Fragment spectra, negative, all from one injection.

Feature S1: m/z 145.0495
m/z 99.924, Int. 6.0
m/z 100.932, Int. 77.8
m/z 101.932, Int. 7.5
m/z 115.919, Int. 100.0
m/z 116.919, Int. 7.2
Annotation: Likely inorganic or metal-containing ion. The spectrum may be mixed. RT 1.3 min. Collision energy 21.5.

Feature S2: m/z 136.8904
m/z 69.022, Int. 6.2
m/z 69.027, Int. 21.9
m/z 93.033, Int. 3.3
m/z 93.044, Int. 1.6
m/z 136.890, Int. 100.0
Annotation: Likely inorganic or metal-containing ion. A better scan would help confirm this. RT 1.3 min. Collision energy 21.5.

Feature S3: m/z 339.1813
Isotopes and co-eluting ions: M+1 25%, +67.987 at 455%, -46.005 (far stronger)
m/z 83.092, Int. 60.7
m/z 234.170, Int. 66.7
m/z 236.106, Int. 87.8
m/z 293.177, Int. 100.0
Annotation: The ion is C18H27O6-. RT 1.3 min. Collision energy 21.5.

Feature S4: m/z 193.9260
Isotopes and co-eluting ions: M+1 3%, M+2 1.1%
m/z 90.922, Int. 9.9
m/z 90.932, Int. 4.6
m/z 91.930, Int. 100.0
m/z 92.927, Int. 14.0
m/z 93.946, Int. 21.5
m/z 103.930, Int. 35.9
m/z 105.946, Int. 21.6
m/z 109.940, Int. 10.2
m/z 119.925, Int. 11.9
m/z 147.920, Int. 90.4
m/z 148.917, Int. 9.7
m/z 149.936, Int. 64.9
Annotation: Likely inorganic or metal-containing ion. RT 1.3 min. Collision energy 21.5.

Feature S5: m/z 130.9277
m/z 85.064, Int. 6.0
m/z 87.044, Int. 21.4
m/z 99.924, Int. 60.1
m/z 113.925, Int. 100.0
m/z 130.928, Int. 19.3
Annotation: Likely inorganic or metal-containing ion. RT 1.3 min. Collision energy 21.5.

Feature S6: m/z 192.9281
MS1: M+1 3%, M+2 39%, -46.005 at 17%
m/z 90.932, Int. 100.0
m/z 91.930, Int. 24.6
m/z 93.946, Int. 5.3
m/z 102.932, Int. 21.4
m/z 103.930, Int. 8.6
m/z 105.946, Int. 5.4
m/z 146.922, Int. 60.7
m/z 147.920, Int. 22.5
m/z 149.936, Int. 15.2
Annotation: Likely inorganic or metal-containing ion. RT 1.3 min. Collision energy 21.5.

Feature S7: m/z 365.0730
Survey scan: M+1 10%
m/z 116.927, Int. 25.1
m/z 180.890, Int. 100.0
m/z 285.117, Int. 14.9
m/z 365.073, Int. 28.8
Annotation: Likely inorganic or metal-containing ion. RT 1.3 min. Collision energy 21.5.

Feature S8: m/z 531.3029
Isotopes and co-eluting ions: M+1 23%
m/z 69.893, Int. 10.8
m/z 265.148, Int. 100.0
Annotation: Ion formula probably C24H51O8S2-. This ion alone may not settle the call. RT 1.3 min. Collision energy 21.5.
Assigned peaks: 265.148 = C12H25O4S-

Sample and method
Organism or sample type: Solanum lycopersicum
Instrument: Thermo Q Exactive Plus Orbitrap
Preparation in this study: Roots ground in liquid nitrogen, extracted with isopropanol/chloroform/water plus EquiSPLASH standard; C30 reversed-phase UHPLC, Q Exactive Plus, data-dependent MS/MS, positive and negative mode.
Sample: method: C30 reversed phase, negative mode; treatment: control (no waterlogging); strain: Moneymaker; material: roots; extract: isopropanol/chloroform/methanol lipid extraction
Title: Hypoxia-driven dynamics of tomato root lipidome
